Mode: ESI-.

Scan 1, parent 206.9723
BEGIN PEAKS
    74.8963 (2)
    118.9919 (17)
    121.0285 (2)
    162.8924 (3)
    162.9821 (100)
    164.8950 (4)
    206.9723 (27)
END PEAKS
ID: Likely inorganic or metal-containing ion. This scan alone may not settle the call. Elutes at 7.8 min. Collision energy 30.

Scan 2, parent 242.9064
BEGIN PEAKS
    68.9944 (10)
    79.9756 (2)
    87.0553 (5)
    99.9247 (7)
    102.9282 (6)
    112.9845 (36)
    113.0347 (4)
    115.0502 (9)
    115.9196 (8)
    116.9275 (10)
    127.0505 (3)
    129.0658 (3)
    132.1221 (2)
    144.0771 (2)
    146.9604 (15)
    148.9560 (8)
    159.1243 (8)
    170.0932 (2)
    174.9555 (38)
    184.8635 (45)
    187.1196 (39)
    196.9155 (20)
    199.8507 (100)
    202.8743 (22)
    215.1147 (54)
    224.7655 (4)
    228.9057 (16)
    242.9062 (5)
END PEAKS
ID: Likely inorganic or metal-containing ion. The spectrum may be mixed. Elutes at 7.8 min. Collision energy 30.

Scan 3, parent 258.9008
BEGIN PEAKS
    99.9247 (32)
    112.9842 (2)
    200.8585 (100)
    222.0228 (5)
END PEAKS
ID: Likely inorganic or metal-containing ion. Elutes at 7.6 min. Collision energy 30.

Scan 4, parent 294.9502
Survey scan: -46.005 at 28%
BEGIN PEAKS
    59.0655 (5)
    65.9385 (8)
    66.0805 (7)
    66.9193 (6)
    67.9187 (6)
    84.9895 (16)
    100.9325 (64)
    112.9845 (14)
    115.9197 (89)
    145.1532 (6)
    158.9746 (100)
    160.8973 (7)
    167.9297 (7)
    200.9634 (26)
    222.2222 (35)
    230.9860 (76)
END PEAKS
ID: Likely inorganic or metal-containing ion. Elutes at 8.0 min. Collision energy 30.

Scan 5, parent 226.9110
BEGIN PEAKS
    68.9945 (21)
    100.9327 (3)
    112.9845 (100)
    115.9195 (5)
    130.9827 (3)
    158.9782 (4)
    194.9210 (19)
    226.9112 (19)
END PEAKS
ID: Likely inorganic or metal-containing ion. The spectrum may be mixed. Elutes at 7.3 min. Collision energy 30.

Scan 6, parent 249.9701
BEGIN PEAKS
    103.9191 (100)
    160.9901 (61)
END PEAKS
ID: Likely inorganic or metal-containing ion. This scan alone may not settle the call. The spectrum may be mixed. Elutes at 7.5 min. Collision energy 30.

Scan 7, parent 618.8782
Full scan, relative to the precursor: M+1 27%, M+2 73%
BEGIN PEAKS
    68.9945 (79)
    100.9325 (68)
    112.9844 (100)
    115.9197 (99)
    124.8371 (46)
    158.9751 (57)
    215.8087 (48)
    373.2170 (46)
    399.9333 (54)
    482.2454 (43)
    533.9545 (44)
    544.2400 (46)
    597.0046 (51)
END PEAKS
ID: Likely inorganic or metal-containing ion. Elutes at 7.7 min. Collision energy 30.

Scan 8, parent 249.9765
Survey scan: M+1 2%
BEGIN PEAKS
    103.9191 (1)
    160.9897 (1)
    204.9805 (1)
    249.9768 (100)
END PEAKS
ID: Likely inorganic or metal-containing ion. This scan alone may not settle the call. Elutes at 7.5 min. Collision energy 30.

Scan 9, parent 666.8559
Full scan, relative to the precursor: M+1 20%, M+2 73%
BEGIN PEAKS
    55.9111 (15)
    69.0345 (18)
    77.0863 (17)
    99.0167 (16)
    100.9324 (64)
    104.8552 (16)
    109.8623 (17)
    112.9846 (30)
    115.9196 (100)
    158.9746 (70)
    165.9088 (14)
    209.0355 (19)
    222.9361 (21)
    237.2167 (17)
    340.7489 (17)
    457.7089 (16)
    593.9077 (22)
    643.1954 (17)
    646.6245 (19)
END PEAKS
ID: Likely inorganic or metal-containing ion. Elutes at 7.7 min. Collision energy 30.

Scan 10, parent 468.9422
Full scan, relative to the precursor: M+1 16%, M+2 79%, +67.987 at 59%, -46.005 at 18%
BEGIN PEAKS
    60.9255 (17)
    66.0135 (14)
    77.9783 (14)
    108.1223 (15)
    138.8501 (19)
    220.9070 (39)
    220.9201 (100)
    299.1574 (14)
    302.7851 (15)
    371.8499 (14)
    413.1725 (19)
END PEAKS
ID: Likely inorganic or metal-containing ion. Elutes at 7.4 min. Collision energy 30.

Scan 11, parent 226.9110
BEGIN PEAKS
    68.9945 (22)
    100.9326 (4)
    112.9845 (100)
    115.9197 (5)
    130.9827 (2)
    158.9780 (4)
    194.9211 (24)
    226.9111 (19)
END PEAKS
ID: Likely inorganic or metal-containing ion. The spectrum may be mixed. Elutes at 7.9 min. Collision energy 30.

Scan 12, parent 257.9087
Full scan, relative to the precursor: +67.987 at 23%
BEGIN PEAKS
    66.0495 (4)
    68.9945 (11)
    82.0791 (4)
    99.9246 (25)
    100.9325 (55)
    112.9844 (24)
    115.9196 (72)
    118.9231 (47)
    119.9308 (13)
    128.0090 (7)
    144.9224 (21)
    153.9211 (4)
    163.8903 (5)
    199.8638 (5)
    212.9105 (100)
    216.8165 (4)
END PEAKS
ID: Likely inorganic or metal-containing ion. Elutes at 7.5 min. Collision energy 30.

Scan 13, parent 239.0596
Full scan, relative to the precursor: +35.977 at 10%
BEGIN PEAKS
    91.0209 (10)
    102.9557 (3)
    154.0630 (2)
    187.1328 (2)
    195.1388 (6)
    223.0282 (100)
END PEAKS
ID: Ranked ion formulas (unconfirmed): C11H12ClN2O2- (44% of fragment height). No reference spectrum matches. Elutes at 7.4 min. Collision energy 30.

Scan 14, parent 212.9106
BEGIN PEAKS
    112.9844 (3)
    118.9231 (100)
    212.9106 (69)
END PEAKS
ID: Likely inorganic or metal-containing ion. Elutes at 7.9 min. Collision energy 30.

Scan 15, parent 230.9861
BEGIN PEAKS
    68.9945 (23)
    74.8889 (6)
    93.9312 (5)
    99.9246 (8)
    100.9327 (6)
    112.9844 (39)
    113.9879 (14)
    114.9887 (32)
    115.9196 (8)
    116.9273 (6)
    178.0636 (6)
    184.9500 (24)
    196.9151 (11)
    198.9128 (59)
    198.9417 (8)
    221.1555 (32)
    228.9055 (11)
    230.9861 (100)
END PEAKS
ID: Likely inorganic or metal-containing ion. Elutes at 7.4 min. Collision energy 30.

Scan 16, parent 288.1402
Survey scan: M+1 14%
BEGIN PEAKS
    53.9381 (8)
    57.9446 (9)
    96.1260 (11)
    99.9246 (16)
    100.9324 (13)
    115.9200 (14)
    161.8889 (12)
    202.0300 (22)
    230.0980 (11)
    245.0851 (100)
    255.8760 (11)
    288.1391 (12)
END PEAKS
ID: Ranked ion formulas (unconfirmed): C20H18NO- (40% of fragment height). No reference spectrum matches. Elutes at 7.5 min. Collision energy 30.

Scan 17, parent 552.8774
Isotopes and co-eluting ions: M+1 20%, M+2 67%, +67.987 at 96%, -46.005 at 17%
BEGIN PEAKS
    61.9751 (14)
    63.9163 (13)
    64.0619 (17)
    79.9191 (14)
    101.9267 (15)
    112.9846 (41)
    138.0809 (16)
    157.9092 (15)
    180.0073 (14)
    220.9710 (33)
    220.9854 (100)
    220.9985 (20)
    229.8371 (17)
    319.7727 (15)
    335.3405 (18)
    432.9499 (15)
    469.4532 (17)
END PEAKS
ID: Likely inorganic or metal-containing ion. Elutes at 7.4 min. Collision energy 30.

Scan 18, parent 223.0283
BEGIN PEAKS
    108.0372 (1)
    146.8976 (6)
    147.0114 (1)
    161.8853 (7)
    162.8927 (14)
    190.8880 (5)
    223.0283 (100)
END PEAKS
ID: Likely inorganic or metal-containing ion. Elutes at 7.4 min. Collision energy 30.

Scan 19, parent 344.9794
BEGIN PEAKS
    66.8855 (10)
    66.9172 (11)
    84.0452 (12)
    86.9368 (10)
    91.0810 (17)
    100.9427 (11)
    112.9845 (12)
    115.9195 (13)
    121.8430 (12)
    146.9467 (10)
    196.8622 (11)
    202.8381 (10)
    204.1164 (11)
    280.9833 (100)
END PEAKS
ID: Likely inorganic or metal-containing ion. Elutes at 7.7 min. Collision energy 30.

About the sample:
Acquired on: Thermo Q Exactive HF-X Orbitrap
Method: reversed phase C30, polarity switching
Run type: pooled QC
Run details: material: Blood (plasma); sample source: Plasma VLDL Fraction; chromatography: Reversed phase; Thermo Accucore C30 (150 x 2.1 mm, 2.6 µm); sec fraction: QC Pool
Dataset: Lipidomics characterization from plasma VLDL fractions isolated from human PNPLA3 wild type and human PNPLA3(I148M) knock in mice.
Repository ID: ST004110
